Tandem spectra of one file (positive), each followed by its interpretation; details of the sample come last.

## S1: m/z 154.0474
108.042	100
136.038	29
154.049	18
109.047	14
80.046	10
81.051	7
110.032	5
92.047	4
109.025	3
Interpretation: C7H8NO3+; most likely C7H7NO3 as [M+H]+. No structure assigned. Retention 33 s.

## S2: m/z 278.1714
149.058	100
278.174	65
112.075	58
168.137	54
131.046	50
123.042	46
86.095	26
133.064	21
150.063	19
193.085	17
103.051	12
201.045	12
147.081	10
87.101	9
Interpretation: Main product ions: 168.137 C10H18NO+, 149.058 C9H9O2+, 123.042 C7H7O2+, 112.075 C6H10NO+. C16H24NO3+; most likely C16H23NO3 as [M+H]+. No structure assigned. Retention 169 s.

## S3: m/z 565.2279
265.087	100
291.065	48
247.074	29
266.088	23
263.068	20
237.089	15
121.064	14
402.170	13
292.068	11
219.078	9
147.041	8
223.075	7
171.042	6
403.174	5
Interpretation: Tentatively O=C(C=Cc1ccc2c(c1)C(C(=O)NCCc1ccc(O)cc1)C(c1ccc(O)cc1)O2)NCCc1ccc(O)cc1 (C34H32N2O6, [M+H]+). A better scan would help confirm this. Retention 192 s.
Ranked candidates for C34H32N2O6 [M+H]+: 0.59 O=C(C=Cc1ccc2c(c1)C(C(=O)NCCc1ccc(O)cc1)C(c1ccc(O)cc1)O2)NCCc1ccc(O)cc1; 0.41 something else

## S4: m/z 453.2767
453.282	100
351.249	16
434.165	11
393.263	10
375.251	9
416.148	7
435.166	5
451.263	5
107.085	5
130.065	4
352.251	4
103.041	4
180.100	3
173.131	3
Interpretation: Tentative composition C27H42KO3+. This ion alone may not settle the call. Retention 197 s.

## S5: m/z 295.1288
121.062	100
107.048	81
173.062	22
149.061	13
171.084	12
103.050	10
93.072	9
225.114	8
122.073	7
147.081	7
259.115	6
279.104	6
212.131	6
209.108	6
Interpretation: Fragments: 225.114 C12H17O4+, 149.061 C9H9O2+, 147.081 C10H11O+, 121.062 C3H9N2O3+, 107.048 C7H7O+, 103.050 C3H7N2O2+. Tentative composition C14H19N2O5+. Retention 205 s.

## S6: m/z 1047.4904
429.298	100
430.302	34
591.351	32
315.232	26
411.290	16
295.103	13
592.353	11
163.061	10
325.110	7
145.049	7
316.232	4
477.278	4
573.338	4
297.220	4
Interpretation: Main product ions: 591.351 C33H51O9+, 429.298 C27H41O4+. C50H79O23+; most likely C50H78O23 as [M+H]+. No structure assigned. Class: Steroids and steroid derivatives. Retention 210 s.
Ranked candidates for C50H78O23 [M+H]+: 0.30 CC1CCC2(OC1)OC1CC3C4CCC5CC(OC6OC(CO)C(OC7OC(CO)C(O)C(OC8OCC(O)C(O)C8O)C7OC7OC(CO)C(O)C(O)C7O)C(O)C6O)CCC5(C)C4=CC(=O)C3(C)C1C2C; 0.70 something else

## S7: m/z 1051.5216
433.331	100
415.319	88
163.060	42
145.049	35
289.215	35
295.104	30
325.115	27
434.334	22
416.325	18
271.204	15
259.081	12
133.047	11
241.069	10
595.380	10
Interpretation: Tentatively Gitonin, CC1CCC2(OC1)OC1CC3C4CCC5CC(OC6OC(CO)C(OC7OC(CO)C(O)C(OC8OCC(O)C(O)C8O)C7OC7OC(CO)C(O)C(O)C7O)C(O)C6O)C(O)CC5(C)C4CCC3(C)C1C2C or a related isomer (C50H82O23, [M+H]+). Class: Steroids and steroid derivatives. Retention 239 s.
Ranked candidates for C50H82O23 [M+H]+: 0.15 Gitonin, CC1CCC2(OC1)OC1CC3C4CCC5CC(OC6OC(CO)C(OC7OC(CO)C(O)C(OC8OCC(O)C(O)C8O)C7OC7OC(CO)C(O)C(O)C7O)C(O)C6O)C(O)CC5(C)C4CCC3(C)C1C2C; 0.85 something else

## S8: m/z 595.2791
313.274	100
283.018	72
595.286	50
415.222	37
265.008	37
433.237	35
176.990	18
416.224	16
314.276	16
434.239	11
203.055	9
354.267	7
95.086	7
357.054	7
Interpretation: Peaks explained: 415.222 C19H37NaO6P+, 313.274 C19H37O3+, 95.086 C7H11+. Likely the lipid LPI 16:0 (C25H49O12P, [M+Na]+). Retention 304 s.

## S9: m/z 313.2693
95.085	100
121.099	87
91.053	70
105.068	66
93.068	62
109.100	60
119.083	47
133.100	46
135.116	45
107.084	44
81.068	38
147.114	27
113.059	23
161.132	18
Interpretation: Assigned ions: 121.099 C9H13+, 105.068 C8H9+, 95.085 C7H11+, 91.053 C7H7+. C19H37O3+; most likely C19H36O3 as [M+H]+. No structure assigned. Retention 382 s.

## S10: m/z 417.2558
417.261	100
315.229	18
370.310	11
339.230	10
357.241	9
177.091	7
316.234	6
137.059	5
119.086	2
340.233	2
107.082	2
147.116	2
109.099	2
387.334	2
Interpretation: Fragments: 177.091 C11H13O2+, 137.059 C8H9O2+, 119.086 C9H11+. Tentative composition C23H38NaO5+. Retention 383 s.

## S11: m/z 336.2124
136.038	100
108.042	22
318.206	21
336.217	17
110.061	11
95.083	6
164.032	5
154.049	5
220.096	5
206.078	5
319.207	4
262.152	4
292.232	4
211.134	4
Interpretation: Fragment formulas: 318.206 C19H28NO3+, 136.038 C7H6NO2+, 110.061 C6H8NO+. Tentatively 5-(dodecanoylamino)-2-hydroxybenzoic acid, CCCCCCCCCCCC(=O)Nc1ccc(O)c(C(=O)O)c1 or a related isomer (C19H29NO4, [M+H]+). Class: Benzene and substituted derivatives. Retention 391 s.
Ranked candidates for C19H29NO4 [M+H]+: 0.61 5-(dodecanoylamino)-2-hydroxybenzoic acid, CCCCCCCCCCCC(=O)Nc1ccc(O)c(C(=O)O)c1; 0.39 something else

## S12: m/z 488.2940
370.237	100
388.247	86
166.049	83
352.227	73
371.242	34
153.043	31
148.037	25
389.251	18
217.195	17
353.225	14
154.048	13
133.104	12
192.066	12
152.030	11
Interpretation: Assigned ions: 388.247 C23H34NO4+, 370.237 C23H32NO3+, 352.227 C23H30NO2+, 166.049 C8H8NO3+. C28H42NO6+; most likely C28H41NO6 as [M+H]+. No structure assigned. Retention 396 s.

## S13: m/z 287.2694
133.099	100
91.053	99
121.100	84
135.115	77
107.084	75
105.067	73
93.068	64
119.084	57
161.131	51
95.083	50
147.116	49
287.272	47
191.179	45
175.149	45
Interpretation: Fragments: 135.115 C10H15+, 121.100 C9H13+, 119.084 C9H11+, 107.084 C8H11+, 93.068 C7H9+, 91.053 C7H7+. Ion formula C21H35+; adduct and structure open. Retention 455 s.

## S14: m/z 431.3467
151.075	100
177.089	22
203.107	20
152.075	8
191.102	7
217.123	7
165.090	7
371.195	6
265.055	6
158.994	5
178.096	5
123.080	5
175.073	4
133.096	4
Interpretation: Fragment formulas: 203.107 C13H15O2+, 177.089 C11H13O2+, 151.075 C9H11O2+. Tentative composition C28H47O3+. Retention 459 s.

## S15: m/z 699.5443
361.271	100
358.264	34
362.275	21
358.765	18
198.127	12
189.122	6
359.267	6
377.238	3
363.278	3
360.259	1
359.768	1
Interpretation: Tentative composition C42H76NaO6+. Retention 475 s.

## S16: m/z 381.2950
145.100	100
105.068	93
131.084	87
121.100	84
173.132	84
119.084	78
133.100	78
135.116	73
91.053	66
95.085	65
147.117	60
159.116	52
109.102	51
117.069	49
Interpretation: Main product ions: 145.100 C11H13+, 131.084 C10H11+, 121.100 C9H13+. Tentative composition C23H41O4+. Retention 512 s.

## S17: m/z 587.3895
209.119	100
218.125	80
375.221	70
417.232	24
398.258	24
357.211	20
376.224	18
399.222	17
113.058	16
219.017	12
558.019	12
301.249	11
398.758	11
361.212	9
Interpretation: Tentative composition C33H56NaO7+. The call may need more than this one scan. Retention 527 s.

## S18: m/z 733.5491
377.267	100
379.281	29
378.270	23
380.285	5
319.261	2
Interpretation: Tentative composition C42H76NaO8+. The selected precursor is its M+2 isotope peak. Retention 546 s.

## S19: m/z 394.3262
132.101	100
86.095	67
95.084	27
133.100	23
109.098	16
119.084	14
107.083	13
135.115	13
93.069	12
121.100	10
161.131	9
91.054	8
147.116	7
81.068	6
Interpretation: Assigned ions: 132.101 C6H14NO2+, 95.084 C7H11+, 86.095 C5H12N+. Tentatively the lipid FA 18:2 amide of leucine (C24H43NO3, [M+H]+). Retention 549 s.

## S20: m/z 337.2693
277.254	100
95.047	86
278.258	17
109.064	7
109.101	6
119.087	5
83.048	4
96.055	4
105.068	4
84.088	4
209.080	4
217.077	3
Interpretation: Tentative composition C19H38NaO3+. This ion alone may not settle the call. Retention 570 s.

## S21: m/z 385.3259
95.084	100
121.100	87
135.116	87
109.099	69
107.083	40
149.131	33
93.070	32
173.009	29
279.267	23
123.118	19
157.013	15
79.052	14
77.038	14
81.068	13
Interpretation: Fragments: 149.131 C11H17+, 135.116 C10H15+, 121.100 C9H13+, 95.084 C7H11+. C23H45O4+; most likely C23H44O4 as [M+H]+. No structure assigned. Retention 607 s.

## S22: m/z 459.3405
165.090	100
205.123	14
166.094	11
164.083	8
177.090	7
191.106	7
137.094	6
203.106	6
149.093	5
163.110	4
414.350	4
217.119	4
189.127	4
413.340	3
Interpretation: Peaks explained: 205.123 C13H17O2+, 203.106 C13H15O2+, 191.106 C12H15O2+, 177.090 C11H13O2+, 165.090 C10H13O2+. C29H47O4+; most likely C29H46O4 as [M+H]+. No structure assigned. Class: Prenol lipids. Retention 629 s.
Ranked candidates for C29H46O4 [M+H]+: 0.13 CC(=CCCC(C)CCCC(C)CCCC1(C)CCc2c(C)c(O)c(C)c(C)c2O1)C(=O)O (in silico); 0.10 Cc1c(C)c2c(c(C=O)c1O)CCC(C)(C(=O)CCC(C)CCCC(C)CCCC(C)C)O2; 0.77 something else

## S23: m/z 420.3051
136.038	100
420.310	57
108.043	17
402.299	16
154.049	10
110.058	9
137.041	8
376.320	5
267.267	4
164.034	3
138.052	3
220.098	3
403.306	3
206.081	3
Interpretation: Tentatively 2-hydroxy-5-(octadecanoylamino)benzoic acid, CCCCCCCCCCCCCCCCCC(=O)Nc1ccc(O)c(C(=O)O)c1 or a related isomer (C25H41NO4, [M+H]+). Class: Benzene and substituted derivatives. Retention 653 s.
Ranked candidates for C25H41NO4 [M+H]+: 0.60 2-hydroxy-5-(octadecanoylamino)benzoic acid, CCCCCCCCCCCCCCCCCC(=O)Nc1ccc(O)c(C(=O)O)c1; 0.40 something else

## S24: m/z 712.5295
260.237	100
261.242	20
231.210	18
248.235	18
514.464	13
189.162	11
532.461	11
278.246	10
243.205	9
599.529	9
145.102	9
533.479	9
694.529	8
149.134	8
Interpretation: Tentatively the lipid HexCer 34:3;O3 (C40H73NO9, [M+H]+). A better scan would help confirm this. Retention 690 s.

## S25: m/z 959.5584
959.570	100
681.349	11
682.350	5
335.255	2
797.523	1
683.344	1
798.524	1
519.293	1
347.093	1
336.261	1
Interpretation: Tentative composition C51H85NaO13P+. This ion alone may not settle the call. Retention 694 s.

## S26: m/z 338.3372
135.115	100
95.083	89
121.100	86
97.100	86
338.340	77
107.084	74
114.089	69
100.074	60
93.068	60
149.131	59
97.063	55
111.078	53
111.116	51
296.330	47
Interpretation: Peaks explained: 135.115 C10H15+, 121.100 C9H13+, 97.100 C7H13+. C22H44NO+; most likely C22H43NO as [M+H]+. No structure assigned. Class: Fatty Acyls. Retention 713 s.

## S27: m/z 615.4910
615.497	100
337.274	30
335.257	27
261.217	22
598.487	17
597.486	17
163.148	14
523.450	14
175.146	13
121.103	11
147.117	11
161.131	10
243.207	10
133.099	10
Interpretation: Tentative composition C39H65O5+. Retention 806 s.

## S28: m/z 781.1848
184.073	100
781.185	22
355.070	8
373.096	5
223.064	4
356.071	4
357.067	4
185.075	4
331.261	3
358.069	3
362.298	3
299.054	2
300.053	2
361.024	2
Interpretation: Likely siloxane background ion. A better scan would help confirm this. Retention 813 s.

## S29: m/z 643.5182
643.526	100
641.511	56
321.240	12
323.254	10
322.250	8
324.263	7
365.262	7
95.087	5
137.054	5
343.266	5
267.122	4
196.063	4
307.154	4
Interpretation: Assigned ions: 365.262 C20H38NaO4+, 343.266 C23H35O2+, 95.087 C7H11+. Tentative composition C39H72NaO5+. Retention 853 s.

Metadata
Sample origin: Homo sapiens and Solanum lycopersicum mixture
MS platform: maXis
Study design: Benchmark dataset of defined mixtures of four extracts (NIST human serum, two human fecal samples, tomato seedling) at different ratios, run in triplicate. Three chromatographic conditions were run on a qTOF to test ordination methods.
This injection: serum percent: 0; material: mixture of human serum (NIST SRM 1950), human fecal extracts and tomato seedling extract; extract: 70/30 methanol/water, SPE Oasis HLB
Study: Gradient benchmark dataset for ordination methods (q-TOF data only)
